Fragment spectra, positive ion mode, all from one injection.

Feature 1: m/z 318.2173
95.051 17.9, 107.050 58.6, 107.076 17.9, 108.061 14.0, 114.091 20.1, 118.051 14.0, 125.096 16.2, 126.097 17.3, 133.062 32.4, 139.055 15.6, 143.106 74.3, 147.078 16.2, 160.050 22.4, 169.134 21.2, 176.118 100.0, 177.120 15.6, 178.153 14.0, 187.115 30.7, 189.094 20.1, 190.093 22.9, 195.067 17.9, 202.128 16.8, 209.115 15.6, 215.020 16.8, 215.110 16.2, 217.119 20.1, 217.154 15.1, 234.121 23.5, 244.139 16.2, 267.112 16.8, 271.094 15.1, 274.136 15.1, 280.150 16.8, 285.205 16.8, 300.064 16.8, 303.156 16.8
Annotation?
Ranked ion formulas (unconfirmed): C18H28N3O2+ 0.22. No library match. It comes off at 3.5 min.

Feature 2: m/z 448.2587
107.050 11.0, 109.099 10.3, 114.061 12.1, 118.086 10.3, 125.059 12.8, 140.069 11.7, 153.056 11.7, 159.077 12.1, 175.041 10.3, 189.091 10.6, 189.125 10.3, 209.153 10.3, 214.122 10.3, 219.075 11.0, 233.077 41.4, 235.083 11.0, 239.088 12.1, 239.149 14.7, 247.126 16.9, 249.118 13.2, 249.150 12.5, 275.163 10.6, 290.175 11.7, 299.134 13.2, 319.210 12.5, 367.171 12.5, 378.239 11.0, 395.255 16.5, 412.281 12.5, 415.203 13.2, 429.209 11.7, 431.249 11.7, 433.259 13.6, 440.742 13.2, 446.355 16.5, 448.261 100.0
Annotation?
Neutral losses: HCl to 412.281. Low-mass fragments fit 118.086 C5H12NO2+. Formula: undetermined. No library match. It comes off at 3.6 min.

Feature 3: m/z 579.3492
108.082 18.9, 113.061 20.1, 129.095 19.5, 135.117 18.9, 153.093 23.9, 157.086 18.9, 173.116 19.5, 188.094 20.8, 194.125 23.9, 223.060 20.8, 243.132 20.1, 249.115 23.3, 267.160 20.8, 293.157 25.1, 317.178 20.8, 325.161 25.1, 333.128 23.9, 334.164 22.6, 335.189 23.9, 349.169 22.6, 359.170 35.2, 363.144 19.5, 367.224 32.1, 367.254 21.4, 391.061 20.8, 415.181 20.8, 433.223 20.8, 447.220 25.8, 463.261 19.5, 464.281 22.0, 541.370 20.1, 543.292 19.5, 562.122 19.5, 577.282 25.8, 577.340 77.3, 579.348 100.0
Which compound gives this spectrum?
Low-mass fragments fit 113.061 C6H9O2+, 108.082 C7H10N+. Formula: undetermined. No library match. It comes off at 4.4 min.

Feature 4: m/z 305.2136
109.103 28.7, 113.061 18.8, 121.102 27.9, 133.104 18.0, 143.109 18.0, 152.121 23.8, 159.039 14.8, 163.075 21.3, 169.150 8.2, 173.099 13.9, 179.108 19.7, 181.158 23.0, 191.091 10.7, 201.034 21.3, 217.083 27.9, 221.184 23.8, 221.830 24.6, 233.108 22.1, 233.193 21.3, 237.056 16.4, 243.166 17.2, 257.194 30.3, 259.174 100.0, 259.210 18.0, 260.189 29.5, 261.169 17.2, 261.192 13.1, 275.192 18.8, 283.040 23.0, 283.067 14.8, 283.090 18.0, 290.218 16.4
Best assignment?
Neutral losses: CH2O2 to 259.210, C2H6O to 259.174. Ranked ion formulas (unconfirmed): C16H33O3S+ 0.59. If right, neutral C16H32O3S, [M+H]+. Assuming C16H33O3S+: fragments: 259.210 C15H31OS+, 259.174 C14H27O2S+, 257.194 C15H29OS+, 181.158 C12H21O+, 179.108 C8H19O2S+, 173.099 C9H17OS+, 133.104 C7H17S+, 121.102 C9H13+, 113.061 C6H9O2+, 109.103 C8H13+. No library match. It comes off at 5.5 min.

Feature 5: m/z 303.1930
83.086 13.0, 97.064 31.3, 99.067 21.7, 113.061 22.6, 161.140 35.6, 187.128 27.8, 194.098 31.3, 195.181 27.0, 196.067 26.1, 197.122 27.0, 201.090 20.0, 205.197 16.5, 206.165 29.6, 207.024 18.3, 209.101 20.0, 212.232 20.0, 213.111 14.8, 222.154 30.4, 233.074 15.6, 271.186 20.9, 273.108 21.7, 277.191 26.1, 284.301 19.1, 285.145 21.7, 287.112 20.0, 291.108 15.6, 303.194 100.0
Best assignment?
Composition C17H28NaO3+; not identified further. This ion alone may not settle the call. Much of the strong signal is not assigned to this ion. It comes off at 5.7 min.

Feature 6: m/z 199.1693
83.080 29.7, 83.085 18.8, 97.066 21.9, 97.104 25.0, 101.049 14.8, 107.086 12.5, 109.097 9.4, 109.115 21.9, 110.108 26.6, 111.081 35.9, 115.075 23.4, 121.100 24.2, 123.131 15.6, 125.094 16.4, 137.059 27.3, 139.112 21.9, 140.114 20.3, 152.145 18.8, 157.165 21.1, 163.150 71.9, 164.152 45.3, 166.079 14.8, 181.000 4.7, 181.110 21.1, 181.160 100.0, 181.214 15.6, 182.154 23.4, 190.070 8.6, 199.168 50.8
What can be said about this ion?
Ion C12H23O2+, likely [M+H]+ of C12H22O2; structure open. It comes off at 5.8 min.

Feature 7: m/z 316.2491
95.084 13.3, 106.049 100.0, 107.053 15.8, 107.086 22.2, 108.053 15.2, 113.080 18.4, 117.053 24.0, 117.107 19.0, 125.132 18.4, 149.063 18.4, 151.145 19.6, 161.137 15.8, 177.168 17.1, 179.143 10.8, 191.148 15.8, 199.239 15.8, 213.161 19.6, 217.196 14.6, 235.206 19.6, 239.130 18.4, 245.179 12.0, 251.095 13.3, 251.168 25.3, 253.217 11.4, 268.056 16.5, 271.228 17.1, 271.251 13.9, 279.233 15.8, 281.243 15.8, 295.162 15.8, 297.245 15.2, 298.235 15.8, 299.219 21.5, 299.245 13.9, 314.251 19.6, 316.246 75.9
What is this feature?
Ion formula probably C17H34NO4+. It comes off at 5.8 min.

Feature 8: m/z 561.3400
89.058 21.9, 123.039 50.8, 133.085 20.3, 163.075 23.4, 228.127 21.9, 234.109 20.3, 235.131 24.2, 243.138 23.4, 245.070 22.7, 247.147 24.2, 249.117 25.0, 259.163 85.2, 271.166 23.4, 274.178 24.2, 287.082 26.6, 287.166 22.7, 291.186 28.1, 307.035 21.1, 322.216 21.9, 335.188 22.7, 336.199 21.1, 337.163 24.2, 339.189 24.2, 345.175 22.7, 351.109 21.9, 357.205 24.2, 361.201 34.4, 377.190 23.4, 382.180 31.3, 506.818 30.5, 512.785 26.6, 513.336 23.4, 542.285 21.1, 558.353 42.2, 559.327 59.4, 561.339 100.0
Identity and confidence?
Neutral losses: CH4S to 513.336. Low-mass fragments fit 89.058 C4H9O2+. Formula: undetermined. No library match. It comes off at 6.5 min.

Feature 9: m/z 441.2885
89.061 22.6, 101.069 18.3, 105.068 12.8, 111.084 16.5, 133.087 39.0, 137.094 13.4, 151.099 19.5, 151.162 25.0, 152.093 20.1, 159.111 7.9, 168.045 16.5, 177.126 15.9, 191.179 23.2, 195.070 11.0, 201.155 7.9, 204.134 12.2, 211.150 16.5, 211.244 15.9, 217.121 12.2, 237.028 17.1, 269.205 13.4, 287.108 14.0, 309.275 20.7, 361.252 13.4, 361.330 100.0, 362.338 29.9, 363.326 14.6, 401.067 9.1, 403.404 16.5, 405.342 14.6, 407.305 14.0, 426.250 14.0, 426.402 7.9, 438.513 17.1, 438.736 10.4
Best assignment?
[M+H]+ of C21H44O7S; a weak lead is 2-[2-(2-pentadecoxyethoxy)ethoxy]ethyl hydrogen sulfate, CCCCCCCCCCCCCCCOCCOCCOCCOS(=O)(=O)O or something close to it. It comes off at 7.6 min.
Structure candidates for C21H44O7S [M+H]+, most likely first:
- 2-[2-(2-pentadecoxyethoxy)ethoxy]ethyl hydrogen sulfate, CCCCCCCCCCCCCCCOCCOCCOCCOS(=O)(=O)O 0.51
- something else 0.49
Peaks:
- 89.061 C4H9O2+
- 105.068 C8H9+
- 133.087 C6H13O3+
- 177.126 C12H17O+
- 191.179 C14H23+
- 195.070 C7H15O4S+
- 211.244 C15H31+
- 217.121 C14H17O2+
- 309.275 C20H37O2+ (loss of CH8O5S)
- 361.330 C21H45O4+ (loss of SO3)
- 407.305 C21H43O7+ (loss of H2S)

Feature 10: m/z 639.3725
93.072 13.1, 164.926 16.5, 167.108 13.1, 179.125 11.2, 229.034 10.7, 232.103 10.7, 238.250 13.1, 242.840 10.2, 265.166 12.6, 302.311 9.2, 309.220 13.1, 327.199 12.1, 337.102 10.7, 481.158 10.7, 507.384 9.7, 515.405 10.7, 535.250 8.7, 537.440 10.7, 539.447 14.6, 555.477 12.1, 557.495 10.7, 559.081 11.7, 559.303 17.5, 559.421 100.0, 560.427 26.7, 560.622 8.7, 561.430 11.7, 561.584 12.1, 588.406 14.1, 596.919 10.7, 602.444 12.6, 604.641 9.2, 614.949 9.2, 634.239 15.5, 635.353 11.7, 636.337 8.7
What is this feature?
Neutral losses: SO3 to 559.421. Low-mass fragments fit 93.072 C7H9+. Formula: undetermined. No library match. It comes off at 7.8 min.

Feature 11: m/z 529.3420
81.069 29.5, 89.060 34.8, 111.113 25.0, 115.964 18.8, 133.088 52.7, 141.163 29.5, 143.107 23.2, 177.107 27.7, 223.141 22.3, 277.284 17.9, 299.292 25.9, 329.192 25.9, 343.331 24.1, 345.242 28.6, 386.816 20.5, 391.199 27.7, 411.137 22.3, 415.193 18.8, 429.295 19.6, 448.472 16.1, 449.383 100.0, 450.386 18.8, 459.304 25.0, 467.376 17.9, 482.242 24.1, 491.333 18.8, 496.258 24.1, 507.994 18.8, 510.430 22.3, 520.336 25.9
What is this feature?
Low-mass fragments fit 141.163 C10H21+, 89.060 C4H9O2+. Formula: undetermined. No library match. It comes off at 7.8 min.

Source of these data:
Source: Homo sapiens
Mass spectrometer: maXis
Run details: time: Week 8; material: skin swab, armpit; clinical group: healthy; method: reverse phase C18, positive ESI, Maxis Impact II
Project: Lululemon clothes study
Accession: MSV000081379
